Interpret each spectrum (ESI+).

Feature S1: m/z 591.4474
89.0605 = 4
133.0847 = 8
177.1127 = 4
309.2796 = 100 C20H37O2+
310.2831 = 24
311.2943 = 4 C20H39O2+
588.4397 = 9
589.3764 = 3
589.4396 = 3
591.4464 = 7 C32H63O9+ (precursor)
Result: Ion C32H63O9+, likely [M+H]+ of C32H62O9; structure open. Estimated probability 0.82. RT = 7.5 min.
Ranked candidates for C32H62O9 [M+H]+: CCCCCCCCC=CCCCCCCCC(=O)OCCOCCOCCOCCOCCOCCOCCO (in silico): 18% | none of these: 82%

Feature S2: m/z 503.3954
177.1136 = 3
227.1280 = 13 C12H19O4+
245.1388 = 17 C12H21O5+
246.1418 = 3
309.2795 = 100 C20H37O2+
310.2840 = 16
311.2848 = 3
313.2728 = 11 C19H37O3+
314.2801 = 3
483.3713 = 7
Result: Ion C28H55O7+, likely [M+H]+ of C28H54O7; structure open. Class: Fatty Acyls. Estimated probability 0.83. RT = 7.6 min

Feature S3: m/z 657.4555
89.0599 = 1
133.0880 = 1
283.2635 = 1 C18H35O2+
309.2794 = 1 C20H37O2+
311.2908 = 1
375.1994 = 1 C16H32NaO8+
654.4042 = 1
655.4164 = 1
657.4551 = 100 C34H66NaO10+ (precursor)
Result: Ion C34H66NaO10+, likely [M+Na]+ of C34H66O10; structure open. Estimated probability 0.79. RT = 7.5 min.
Ranked candidates for C34H66O10 [M+Na]+: CCCCCCCCC=CCCCCCCCC(=O)OCCOCCOCCOCCOCCOCCOCCOCCO: 45% | C=COCCOCCOCCOCCOCCOCCOCCOCCOC(=O)CCCCCCCCCCCCCCC: 6% | none of these: 49%

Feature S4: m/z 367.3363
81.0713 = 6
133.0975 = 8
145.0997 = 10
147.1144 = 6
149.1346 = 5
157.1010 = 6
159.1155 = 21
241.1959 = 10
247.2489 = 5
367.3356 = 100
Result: Ion formula probably C27H43+. RT = 7.8 min

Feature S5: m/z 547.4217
89.0595 = 2
133.0840 = 5
177.1113 = 2
309.2800 = 100 C20H37O2+
310.2826 = 19
311.2876 = 4
544.3919 = 7
544.4295 = 5
545.3960 = 3
547.4225 = 4 C30H59O8+ (precursor)
Result: [M+H]+ of C30H58O8; a weak lead is CCCCCCCCC=CCCCCCCCC(=O)OCCOCCOCCOCCOCCOCCO or something close to it. Class: Fatty Acyls. Estimated probability 0.54. RT = 7.5 min.
Ranked candidates for C30H58O8 [M+H]+: CCCCCCCCC=CCCCCCCCC(=O)OCCOCCOCCOCCOCCOCCO: 54% | none of these: 46%

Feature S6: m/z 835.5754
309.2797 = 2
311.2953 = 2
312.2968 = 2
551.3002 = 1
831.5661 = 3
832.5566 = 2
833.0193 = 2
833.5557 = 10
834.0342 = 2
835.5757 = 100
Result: Ion formula probably C42H84NaO14+. This ion alone may not settle the call. RT = 7.8 min

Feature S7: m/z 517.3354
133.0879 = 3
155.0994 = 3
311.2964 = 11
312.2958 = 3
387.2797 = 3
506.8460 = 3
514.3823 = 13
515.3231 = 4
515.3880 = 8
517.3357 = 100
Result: Ion formula probably C27H49O9+. This scan alone may not settle the call. RT = 7.8 min

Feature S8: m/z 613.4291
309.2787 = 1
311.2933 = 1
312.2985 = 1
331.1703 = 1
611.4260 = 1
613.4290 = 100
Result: Ion C32H62NaO9+, likely [M+Na]+ of C32H62O9; structure open. RT = 7.5 min

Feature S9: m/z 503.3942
227.1297 = 3
245.1387 = 4 C12H21O5+
309.2789 = 100 C20H37O2+
310.2813 = 20
311.2845 = 3
313.2743 = 7 C19H37O3+
483.3746 = 4
503.3893 = 2 C28H55O7+ (precursor)
Result: Ion C28H55O7+, likely [M+H]+ of C28H54O7; structure open. Estimated probability 0.84. RT = 7.5 min

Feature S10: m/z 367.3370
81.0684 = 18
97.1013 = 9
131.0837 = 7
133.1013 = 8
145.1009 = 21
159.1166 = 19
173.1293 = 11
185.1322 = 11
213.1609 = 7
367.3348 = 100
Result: Ion formula probably C27H43+. RT = 7.8 min

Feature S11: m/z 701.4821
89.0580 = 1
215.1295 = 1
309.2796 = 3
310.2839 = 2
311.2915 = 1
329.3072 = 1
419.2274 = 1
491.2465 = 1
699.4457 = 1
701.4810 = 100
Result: Ion formula probably C36H70NaO11+. This scan alone may not settle the call. RT = 7.4 min

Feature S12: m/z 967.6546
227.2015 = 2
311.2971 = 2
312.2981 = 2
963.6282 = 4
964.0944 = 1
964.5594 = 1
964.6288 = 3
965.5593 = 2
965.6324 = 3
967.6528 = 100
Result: Ion formula probably C48H96NaO17+. This ion alone may not settle the call. RT = 7.8 min

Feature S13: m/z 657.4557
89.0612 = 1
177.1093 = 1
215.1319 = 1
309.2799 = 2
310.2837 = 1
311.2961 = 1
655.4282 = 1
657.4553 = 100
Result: Ion formula probably C34H66NaO10+. This scan alone may not settle the call. RT = 7.5 min

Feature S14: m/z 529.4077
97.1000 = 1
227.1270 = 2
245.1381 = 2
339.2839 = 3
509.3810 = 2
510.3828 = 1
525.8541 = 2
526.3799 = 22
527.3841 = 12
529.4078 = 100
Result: Ion formula probably C28H58NaO7+. This ion alone may not settle the call. RT = 7.6 min

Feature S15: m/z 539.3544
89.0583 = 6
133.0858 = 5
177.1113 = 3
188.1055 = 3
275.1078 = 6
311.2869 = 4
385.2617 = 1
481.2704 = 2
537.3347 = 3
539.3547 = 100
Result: Ion formula probably C28H52NaO8+. This scan alone may not settle the call. RT = 7.5 min

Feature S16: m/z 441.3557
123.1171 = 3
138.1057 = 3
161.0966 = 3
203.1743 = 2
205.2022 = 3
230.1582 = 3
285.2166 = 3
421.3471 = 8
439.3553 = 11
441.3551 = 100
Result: Small ions: 123.1171 C9H15+. No formula scored well. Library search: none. RT = 7.7 min

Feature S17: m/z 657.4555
133.0864 = 1
309.2793 = 2 C20H37O2+
310.2808 = 1
375.2001 = 1
654.5082 = 1
655.4219 = 1
657.4550 = 100 C34H66NaO10+ (precursor)
Result: Ion C34H66NaO10+, likely [M+Na]+ of C34H66O10; structure open. Estimated probability 0.82. RT = 7.5 min.
Ranked candidates for C34H66O10 [M+Na]+: CCCCCCCCC=CCCCCCCCC(=O)OCCOCCOCCOCCOCCOCCOCCOCCO: 49% | none of these: 51%

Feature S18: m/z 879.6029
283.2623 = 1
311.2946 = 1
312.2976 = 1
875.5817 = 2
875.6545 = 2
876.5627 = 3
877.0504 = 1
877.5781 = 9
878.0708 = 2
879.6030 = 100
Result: Ion formula probably C44H88NaO15+. This ion alone may not settle the call. RT = 7.8 min

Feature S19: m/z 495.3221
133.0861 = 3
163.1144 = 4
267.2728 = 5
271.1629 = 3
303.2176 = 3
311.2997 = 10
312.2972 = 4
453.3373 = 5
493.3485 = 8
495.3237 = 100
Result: Small ions: 133.0861 C6H13O3+. No formula scored well. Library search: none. RT = 7.8 min

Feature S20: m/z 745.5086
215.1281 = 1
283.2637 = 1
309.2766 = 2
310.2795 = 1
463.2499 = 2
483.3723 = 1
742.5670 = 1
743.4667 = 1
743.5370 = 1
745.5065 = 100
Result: Ion formula probably C38H74NaO12+. RT = 7.4 min

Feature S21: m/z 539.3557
89.0591 = 2
99.1204 = 1
265.1568 = 1
275.1097 = 5 C10H20NaO7+
276.1214 = 1
283.2621 = 9 C18H35O2+
284.2702 = 3
311.2955 = 2 C20H39O2+
521.4313 = 2
539.3575 = 100 C28H52NaO8+ (precursor)
Result: Ion formula probably C28H52NaO8+. Estimated probability 0.71. RT = 7.5 min.
Ranked candidates for C28H52O8 [M+Na]+: CCCCCCCCCCCCCCCC(=O)OCCOC(=O)CCCCC(=O)OCCOCCO (in silico): 11% | none of these: 89%

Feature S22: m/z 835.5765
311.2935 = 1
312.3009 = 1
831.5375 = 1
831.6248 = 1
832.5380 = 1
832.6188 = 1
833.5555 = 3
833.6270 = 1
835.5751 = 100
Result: Ion formula probably C42H84NaO14+. This ion alone may not settle the call. RT = 7.8 min

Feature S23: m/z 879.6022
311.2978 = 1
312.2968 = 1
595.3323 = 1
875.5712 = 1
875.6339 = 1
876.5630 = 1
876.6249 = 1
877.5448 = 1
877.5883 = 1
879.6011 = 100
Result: Ion formula probably C44H88NaO15+. This ion alone may not settle the call. RT = 7.8 min

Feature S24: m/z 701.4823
215.1276 = 1 C11H19O4+
309.2781 = 2 C20H37O2+
310.2796 = 1
419.2291 = 2 C20H35O9+
698.4568 = 1
698.5462 = 1
699.4666 = 1
701.4809 = 100 C36H70NaO11+ (precursor)
Result: [M+Na]+ of C36H70O11; a weak lead is CCCCCCCCC=CCCCCCCCC(=O)OCCOCCOCCOCCOCCOCCOCCOCCOCCO or something close to it. Estimated probability 0.61. RT = 7.5 min.
Ranked candidates for C36H70O11 [M+Na]+: CCCCCCCCC=CCCCCCCCC(=O)OCCOCCOCCOCCOCCOCCOCCOCCOCCO: 61% | none of these: 39%

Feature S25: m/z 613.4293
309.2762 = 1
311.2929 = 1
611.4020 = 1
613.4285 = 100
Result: Ion formula probably C32H62NaO9+. This scan alone may not settle the call. RT = 7.5 min

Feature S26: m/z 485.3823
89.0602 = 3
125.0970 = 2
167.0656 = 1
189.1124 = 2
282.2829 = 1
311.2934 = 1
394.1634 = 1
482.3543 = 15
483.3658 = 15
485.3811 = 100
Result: Ion formula probably C26H54NaO6+. This scan alone may not settle the call. RT = 7.7 min

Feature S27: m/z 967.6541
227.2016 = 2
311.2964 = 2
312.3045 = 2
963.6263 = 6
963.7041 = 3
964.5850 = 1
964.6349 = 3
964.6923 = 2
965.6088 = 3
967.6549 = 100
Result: Ion formula probably C48H96NaO17+. This ion alone may not settle the call. RT = 7.8 min

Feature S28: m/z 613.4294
309.2803 = 1 C20H37O2+
331.1732 = 1 C14H28NaO7+
611.4113 = 1
613.4287 = 100 C32H62NaO9+ (precursor)
Result: Ion formula probably C32H62NaO9+. This scan alone may not settle the call. Estimated probability 0.82. RT = 7.5 min

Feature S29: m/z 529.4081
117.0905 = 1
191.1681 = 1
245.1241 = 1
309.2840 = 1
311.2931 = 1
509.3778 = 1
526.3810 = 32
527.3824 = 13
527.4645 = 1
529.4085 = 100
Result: Ion formula probably C30H57O7+. This ion alone may not settle the call. RT = 7.6 min

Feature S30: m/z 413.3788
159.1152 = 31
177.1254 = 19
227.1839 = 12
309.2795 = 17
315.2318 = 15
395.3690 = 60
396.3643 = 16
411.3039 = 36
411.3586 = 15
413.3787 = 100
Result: Ion formula C29H49O+; adduct and structure open. This scan alone may not settle the call. RT = 7.7 min
